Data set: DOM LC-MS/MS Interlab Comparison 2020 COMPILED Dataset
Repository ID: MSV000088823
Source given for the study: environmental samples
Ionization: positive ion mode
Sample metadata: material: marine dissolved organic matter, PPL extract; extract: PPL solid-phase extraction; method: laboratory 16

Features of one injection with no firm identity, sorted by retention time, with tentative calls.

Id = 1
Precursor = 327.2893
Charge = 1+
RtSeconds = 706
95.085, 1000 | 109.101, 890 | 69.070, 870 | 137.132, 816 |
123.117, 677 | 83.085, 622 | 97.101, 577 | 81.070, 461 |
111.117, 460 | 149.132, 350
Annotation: Likely formula C20H38O3 ([M+H]+, ion C20H39O3+).
Peak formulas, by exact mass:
- 149.132 C11H17+ (loss of C9H22O3)
- 137.132 C10H17+ (loss of C10H22O3)
- 123.117 C9H15+
- 111.117 C8H15+
- 109.101 C8H13+
- 97.101 C7H13+
- 95.085 C7H11+
- 83.085 C6H11+
- 81.070 C6H9+
- 69.070 C5H9+

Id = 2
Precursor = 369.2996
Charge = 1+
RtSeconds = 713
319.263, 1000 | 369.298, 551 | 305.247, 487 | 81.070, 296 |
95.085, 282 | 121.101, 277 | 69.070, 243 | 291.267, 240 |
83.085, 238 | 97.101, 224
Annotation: Likely formula C22H40O4 ([M+H]+, ion C22H41O4+). Likely class: Fatty Acyls.
Peak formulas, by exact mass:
- 369.298 precursor
- 319.263 C21H35O2+ (loss of CH6O2)
- 305.247 C20H33O2+ (loss of C2H8O2)
- 291.267 C20H35O+ (loss of C2H6O3)
- 121.101 C9H13+
- 97.101 C7H13+
- 95.085 C7H11+
- 83.085 C6H11+
- 81.070 C6H9+
- 69.070 C5H9+

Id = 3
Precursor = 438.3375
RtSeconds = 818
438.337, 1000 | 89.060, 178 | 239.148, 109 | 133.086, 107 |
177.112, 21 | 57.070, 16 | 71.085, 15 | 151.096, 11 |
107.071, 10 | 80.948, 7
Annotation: Fragments with one fitting formula: 107.071 C4H11O3+, 89.060 C4H9O2+, 71.085 C5H11+, 57.070 C4H9+. Commonly read as 89.060 (polyethylene glycol unit), though other structures fit. Formula: undetermined. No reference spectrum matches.

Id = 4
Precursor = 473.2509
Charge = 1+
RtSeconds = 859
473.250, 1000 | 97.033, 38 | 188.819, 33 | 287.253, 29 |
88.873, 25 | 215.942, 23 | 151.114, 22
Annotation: The ion is C22H42KO8+. Another ion of the same compound would help confirm this.

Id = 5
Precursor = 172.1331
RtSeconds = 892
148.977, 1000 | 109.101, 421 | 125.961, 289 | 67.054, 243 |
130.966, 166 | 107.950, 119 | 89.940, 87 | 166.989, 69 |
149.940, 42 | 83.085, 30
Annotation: Likely formula C9H14O2 ([M+NH4]+, ion C9H18NO2+). Much of the strong signal is not assigned to this ion.

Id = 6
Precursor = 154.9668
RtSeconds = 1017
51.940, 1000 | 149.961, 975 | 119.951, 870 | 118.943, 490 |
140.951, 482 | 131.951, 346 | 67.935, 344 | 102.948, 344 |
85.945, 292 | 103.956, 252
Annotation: Reads as inorganic or metal-containing ion.
